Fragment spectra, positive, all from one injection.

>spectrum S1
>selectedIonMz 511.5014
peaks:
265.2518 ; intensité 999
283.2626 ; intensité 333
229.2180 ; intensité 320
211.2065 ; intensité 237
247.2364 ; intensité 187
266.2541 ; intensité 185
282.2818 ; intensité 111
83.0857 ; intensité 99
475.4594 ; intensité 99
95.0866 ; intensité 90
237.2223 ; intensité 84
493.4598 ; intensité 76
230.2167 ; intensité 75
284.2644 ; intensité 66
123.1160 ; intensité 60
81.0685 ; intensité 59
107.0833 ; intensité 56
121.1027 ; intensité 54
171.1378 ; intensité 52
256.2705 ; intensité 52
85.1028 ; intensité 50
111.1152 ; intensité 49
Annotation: Fragments with one fitting formula: 123.1160 C9H15+, 83.0857 C6H11+. No formula scored well. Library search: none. Retention 10.0 min.

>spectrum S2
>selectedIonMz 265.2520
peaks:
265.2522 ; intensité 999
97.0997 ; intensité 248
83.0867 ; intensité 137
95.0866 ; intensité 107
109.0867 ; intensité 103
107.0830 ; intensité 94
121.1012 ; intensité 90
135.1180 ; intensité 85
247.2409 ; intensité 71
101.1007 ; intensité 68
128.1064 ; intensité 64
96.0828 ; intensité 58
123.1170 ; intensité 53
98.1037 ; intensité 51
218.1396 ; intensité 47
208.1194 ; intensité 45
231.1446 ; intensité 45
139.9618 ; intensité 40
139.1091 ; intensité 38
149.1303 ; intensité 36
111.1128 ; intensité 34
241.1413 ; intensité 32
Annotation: Best ion formula, uncertain: C18H33O+. A better scan would help confirm this. Retention 10.0 min.

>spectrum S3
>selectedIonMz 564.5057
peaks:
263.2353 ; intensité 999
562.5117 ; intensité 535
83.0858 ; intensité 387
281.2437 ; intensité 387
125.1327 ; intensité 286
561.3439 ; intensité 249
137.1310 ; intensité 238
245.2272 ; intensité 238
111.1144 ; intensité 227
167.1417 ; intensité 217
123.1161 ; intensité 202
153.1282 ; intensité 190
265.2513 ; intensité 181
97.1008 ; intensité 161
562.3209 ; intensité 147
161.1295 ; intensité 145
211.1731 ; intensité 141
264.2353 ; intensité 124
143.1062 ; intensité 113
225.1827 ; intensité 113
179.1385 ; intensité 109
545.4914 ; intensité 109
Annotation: Fragments with one fitting formula: 153.1282 C10H17O+, 125.1327 C9H17+, 123.1161 C9H15+, 97.1008 C7H13+, 83.0858 C6H11+. No formula scored well. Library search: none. Retention 10.0 min.

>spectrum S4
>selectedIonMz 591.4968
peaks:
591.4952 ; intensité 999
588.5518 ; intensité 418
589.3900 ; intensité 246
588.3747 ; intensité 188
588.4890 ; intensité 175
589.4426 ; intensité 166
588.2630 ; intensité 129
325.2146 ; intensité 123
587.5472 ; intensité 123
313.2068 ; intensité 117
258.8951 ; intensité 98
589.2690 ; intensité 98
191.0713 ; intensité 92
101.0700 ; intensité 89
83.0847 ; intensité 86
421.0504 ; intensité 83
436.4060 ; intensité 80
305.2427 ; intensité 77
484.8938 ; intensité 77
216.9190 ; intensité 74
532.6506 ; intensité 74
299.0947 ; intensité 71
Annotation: Fragments with one fitting formula: 101.0700 C4H9N2O+, 83.0847 C6H11+. No formula scored well. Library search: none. Retention 9.9 min.

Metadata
Sample origin: Homo sapiens
Mass spectrometer: impact
Clinical group: healthy
Extract: ethanol-water (9:1)
Material: feces
Method: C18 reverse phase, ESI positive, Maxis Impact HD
Time: day 24
Study: Malawi Legume Study
